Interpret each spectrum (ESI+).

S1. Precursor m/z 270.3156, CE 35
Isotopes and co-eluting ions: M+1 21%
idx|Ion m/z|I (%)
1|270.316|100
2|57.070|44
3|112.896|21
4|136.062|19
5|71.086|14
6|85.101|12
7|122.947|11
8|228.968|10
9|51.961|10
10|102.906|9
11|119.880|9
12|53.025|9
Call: Ion formula probably C18H40N+. Eluted at 2.9 min.

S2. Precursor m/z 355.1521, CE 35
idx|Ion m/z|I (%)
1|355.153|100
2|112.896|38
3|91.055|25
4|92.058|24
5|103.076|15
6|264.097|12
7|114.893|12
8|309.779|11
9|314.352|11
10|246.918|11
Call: Ion formula probably C25H22P+. What was isolated is the M+2 isotope of that ion. Eluted at 3.1 min.

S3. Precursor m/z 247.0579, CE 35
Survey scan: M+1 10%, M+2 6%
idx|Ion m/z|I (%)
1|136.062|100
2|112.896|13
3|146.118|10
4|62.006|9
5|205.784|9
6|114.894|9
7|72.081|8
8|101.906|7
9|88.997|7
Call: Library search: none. Formula candidates: C9H7N6O3+ 0.09. By mass alone: 136.062 C5H6N5+, 72.081 C4H10N+. Commonly read as 136.062 (protonated adenine), though other structures fit. Eluted at 3.1 min.

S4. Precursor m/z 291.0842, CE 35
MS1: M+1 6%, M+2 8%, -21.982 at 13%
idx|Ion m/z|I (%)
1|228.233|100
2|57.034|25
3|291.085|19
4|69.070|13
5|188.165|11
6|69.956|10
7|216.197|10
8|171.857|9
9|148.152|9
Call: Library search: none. Formula: undetermined. By mass alone: 69.070 C5H9+, 57.034 C3H5O+. Eluted at 3.1 min.

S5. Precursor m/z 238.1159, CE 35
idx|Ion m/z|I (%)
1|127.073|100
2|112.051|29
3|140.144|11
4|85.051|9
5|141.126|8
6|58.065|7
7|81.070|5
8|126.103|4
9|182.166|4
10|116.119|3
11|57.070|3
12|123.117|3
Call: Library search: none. Formula: undetermined. By mass alone: 112.051 C4H6N3O+, 58.065 C3H8N+. The spectrum may be mixed. Eluted at 3.2 min.

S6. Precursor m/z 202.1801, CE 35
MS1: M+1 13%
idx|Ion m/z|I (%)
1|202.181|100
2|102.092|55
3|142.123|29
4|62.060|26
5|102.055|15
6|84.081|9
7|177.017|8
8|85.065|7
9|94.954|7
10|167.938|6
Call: [M+H]+ of C11H23NO2, probably 4-Hydroxy-1-(2-hydroxyethyl)-2,2,6,6-tetramethylpiperidine, CC1(C)CC(O)CC(C)(C)N1CCO. Eluted at 4.4 min.
Chance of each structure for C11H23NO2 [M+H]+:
4-Hydroxy-1-(2-hydroxyethyl)-2,2,6,6-tetramethylpiperidine, CC1(C)CC(O)CC(C)(C)N1CCO: 0.84
1-(1-hydroxyethyl)-2,2,6,6-tetramethylpiperidin-4-ol, CC(O)N1C(C)(C)CC(O)CC1(C)C: 0.04
none of these: 0.12
Peaks:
202.181 C11H24NO2+ precursor
142.123 C8H16NO+ (C3H8O lost)
102.092 C5H12NO+
102.055 C4H8NO2+
85.065 C5H9O+
84.081 C5H10N+ tetrahydropyridinium (piperidine type)
62.060 C2H8NO+

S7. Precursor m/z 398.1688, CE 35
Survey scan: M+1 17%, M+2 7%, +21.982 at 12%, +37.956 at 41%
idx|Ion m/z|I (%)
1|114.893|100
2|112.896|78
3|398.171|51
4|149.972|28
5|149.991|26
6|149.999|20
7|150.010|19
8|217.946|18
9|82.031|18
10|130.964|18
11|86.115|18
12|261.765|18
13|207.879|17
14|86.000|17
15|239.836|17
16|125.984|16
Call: Ion formula probably C16H29KN3O6+. Another ion of the same compound would help confirm this. Some main peaks are unassigned, so the spectrum may be mixed. Eluted at 5.0 min.

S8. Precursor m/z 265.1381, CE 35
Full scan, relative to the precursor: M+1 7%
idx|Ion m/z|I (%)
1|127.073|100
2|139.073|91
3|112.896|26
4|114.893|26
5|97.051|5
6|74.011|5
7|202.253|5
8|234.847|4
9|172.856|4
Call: [M+H]+ of C7H12N12; best candidate, uncertain: Nc1nc(N)nc(NCNc2nc(N)nc(N)n2)n1. Eluted at 5.3 min.
Chance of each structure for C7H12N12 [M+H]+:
Nc1nc(N)nc(NCNc2nc(N)nc(N)n2)n1: 0.70
none of these: 0.30

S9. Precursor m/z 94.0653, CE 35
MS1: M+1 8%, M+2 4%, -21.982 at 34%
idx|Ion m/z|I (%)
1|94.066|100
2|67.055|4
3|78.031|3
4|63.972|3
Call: The ion is C6H8N+. Eluted at 5.9 min.

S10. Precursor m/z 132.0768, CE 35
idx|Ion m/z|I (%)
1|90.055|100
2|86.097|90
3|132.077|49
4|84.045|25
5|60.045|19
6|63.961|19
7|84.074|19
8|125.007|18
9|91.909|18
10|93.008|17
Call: [M+H]+ of C4H9N3O2; best candidate, uncertain: Creatine, CN(CC(=O)O)C(=N)N. Eluted at 6.2 min.

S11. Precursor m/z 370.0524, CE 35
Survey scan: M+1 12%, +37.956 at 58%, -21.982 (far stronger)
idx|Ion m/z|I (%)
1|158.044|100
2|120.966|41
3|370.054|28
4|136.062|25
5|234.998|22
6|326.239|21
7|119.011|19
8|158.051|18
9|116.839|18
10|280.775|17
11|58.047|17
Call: Tentatively adenosine 5'-monophosphate, Nc1ncnc2c1ncn2C1OC(COP(=O)(O)O)C(O)C1O or a related isomer (C10H14N5O7P, [M+Na]+). Another ion of the same compound would help confirm this. Eluted at 6.2 min.
Peaks:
370.054 C10H14N5NaO7P+ precursor
136.062 C5H6N5+
119.011 C5H4NaO2+

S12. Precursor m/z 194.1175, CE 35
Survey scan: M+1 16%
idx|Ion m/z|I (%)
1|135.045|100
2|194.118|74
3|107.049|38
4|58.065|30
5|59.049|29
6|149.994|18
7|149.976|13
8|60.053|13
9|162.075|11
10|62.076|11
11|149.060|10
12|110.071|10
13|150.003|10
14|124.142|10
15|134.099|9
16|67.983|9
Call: The ion is C11H16NO2+. This scan alone may not settle the call. Eluted at 7.0 min.
Chance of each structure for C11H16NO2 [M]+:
(4-carboxyphenyl)methyl-trimethylazanium, C[N+](C)(C)Cc1ccc(C(=O)O)cc1: 0.27
none of these: 0.73
Peaks:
194.118 C11H16NO2+ precursor
149.060 C9H9O2+ (C2H7N lost)
135.045 C8H7O2+ (C3H9N lost)
107.049 C7H7O+ (C4H9NO lost)
59.049 C3H7O+
58.065 C3H8N+

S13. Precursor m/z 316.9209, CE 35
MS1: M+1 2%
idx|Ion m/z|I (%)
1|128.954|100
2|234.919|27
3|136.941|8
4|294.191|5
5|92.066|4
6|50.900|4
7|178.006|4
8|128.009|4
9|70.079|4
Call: Likely inorganic or metal-containing ion. Eluted at 7.5 min.

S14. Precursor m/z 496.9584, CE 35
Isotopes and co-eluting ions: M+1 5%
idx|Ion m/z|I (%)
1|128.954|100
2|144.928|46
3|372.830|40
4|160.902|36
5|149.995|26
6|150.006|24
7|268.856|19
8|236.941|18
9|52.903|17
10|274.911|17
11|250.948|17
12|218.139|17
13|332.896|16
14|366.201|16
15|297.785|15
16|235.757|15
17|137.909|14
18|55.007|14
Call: Likely inorganic or metal-containing ion. Eluted at 7.5 min.

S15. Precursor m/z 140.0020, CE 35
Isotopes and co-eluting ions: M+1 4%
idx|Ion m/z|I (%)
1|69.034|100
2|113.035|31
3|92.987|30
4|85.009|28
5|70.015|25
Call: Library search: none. Formula: undetermined. Eluted at 10.6 min.

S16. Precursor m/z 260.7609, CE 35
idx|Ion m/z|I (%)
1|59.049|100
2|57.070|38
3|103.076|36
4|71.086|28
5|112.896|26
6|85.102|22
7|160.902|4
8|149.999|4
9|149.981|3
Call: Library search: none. Formula: undetermined. By mass alone: 59.049 C3H7O+, 57.070 C4H9+. The spectrum may be mixed. Eluted at 10.8 min.

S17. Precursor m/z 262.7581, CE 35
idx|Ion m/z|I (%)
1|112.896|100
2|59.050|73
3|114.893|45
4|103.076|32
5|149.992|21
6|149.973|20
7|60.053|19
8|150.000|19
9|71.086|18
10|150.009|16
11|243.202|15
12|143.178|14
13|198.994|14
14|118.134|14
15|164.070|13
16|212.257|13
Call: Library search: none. Formula: undetermined. By mass alone: 59.050 C3H7O+. The spectrum may be mixed. Eluted at 12.1 min.

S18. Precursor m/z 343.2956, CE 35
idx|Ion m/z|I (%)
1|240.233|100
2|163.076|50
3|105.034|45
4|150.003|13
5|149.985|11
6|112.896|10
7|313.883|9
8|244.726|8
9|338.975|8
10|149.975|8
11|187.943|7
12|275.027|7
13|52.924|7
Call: The ion is C19H39N2O3+. This scan alone may not settle the call. The spectrum may be mixed. Eluted at 19.7 min.
Peaks:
240.233 C15H30NO+
163.076 C10H11O2+
105.034 C7H5O+

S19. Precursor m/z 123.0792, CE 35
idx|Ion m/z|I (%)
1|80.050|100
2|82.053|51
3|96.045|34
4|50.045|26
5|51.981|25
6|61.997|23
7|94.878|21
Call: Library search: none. Formula: undetermined. By mass alone: 80.050 C5H6N+. The spectrum may be mixed. Eluted at 21.3 min.

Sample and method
Sample origin: Vibrio cholerae
Acquired on: Thermo Fusion Orbitrap
Method: hilic pos
Genotype: wild type
Material: bacterial cells
Strain: N16961 background
Run details: sample source: Bacterial origin
Title: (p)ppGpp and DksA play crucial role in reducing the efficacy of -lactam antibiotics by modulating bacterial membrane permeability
